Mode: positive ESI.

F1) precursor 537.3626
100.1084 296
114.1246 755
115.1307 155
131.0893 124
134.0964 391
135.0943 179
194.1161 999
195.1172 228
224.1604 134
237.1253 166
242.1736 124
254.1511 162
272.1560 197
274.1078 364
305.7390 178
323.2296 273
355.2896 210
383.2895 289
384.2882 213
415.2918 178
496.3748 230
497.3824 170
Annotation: By mass alone: 134.0964 C9H12N+. Retention 5.8 min.

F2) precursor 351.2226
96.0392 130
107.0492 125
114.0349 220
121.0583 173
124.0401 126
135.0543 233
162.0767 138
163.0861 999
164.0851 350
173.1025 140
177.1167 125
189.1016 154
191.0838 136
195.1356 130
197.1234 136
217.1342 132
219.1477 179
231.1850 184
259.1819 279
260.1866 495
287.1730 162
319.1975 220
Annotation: Mass differences fit CH4O to 319.1975. By mass alone: 124.0401 C6H6NO2+. Retention 4.1 min.

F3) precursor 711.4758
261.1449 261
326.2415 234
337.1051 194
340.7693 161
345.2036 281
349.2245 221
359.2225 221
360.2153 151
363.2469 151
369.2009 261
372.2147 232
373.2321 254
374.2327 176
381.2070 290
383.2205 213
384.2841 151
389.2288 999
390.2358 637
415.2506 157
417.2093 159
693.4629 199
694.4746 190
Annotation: Mass differences fit H2O to 693.4629. Formula candidates: C38H67N2O10+, score 0.12. Retention 6.0 min.

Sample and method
Organism or sample type: Porites
MS platform: maXis
Study design: Coral (Porites) samples were collected to allow 3D visualization of the coral metabolome.
Sample: material: coral tissue
Dataset: 3D Coral Metabolomics
